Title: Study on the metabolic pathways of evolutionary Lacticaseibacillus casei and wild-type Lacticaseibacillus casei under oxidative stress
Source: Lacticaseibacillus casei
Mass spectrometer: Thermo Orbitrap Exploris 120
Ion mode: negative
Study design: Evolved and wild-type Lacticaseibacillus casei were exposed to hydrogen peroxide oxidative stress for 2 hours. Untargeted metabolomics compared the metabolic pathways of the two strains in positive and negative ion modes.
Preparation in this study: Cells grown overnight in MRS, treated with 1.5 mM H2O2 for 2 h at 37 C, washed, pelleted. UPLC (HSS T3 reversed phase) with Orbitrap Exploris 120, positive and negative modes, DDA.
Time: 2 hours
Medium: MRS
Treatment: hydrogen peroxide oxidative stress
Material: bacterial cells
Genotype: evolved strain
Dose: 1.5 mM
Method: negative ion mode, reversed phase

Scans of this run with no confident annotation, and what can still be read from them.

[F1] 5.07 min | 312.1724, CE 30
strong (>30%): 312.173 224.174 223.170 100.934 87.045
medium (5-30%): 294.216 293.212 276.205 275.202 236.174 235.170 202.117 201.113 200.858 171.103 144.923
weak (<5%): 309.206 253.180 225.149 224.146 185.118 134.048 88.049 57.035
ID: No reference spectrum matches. No formula scored well. Fragments with one fitting formula: 87.045 C4H7O2-. The spectrum may be mixed.

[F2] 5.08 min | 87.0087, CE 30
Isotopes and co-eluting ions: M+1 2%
strong (>30%): 87.009 [C3H3O3- precursor]
weak (<5%): 43.019 [C2H3O- (CO2 lost)] 42.791 41.003 [C2HO- (CH2O2 lost)]
ID: Composition C3H3O3-; not identified further. Confidence 1.00.

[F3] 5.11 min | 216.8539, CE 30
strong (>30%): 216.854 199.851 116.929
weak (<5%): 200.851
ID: Likely inorganic or metal-containing ion. Confidence 0.80.

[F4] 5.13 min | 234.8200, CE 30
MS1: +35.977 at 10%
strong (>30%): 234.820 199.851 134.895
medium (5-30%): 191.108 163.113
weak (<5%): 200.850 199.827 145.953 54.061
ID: Likely inorganic or metal-containing ion. Confidence 0.80.

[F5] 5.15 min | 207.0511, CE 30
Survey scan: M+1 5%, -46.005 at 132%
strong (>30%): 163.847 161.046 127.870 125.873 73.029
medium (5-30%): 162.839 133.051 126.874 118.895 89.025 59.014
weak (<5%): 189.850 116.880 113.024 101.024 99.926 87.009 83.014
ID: Composition C7H11O7-; not identified further. Some main peaks are unassigned, so the spectrum may be mixed.

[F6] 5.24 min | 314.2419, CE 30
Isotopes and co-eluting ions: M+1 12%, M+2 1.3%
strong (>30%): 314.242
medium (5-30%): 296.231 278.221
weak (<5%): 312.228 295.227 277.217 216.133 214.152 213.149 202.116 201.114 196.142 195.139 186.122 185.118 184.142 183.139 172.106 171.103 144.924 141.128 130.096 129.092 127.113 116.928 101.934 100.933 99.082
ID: Best ion formula, uncertain: C18H33O4-. The selected precursor is its M+1 isotope peak.

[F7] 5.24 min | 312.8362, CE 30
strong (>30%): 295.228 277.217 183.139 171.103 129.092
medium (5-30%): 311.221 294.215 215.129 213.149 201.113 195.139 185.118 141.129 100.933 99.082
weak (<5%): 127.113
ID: Likely inorganic or metal-containing ion. A better scan would help confirm this. Confidence 0.78. The spectrum may be mixed.

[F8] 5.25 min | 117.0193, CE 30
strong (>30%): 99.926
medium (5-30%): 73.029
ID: Composition C4H5O4-; not identified further. The spectrum may be mixed.
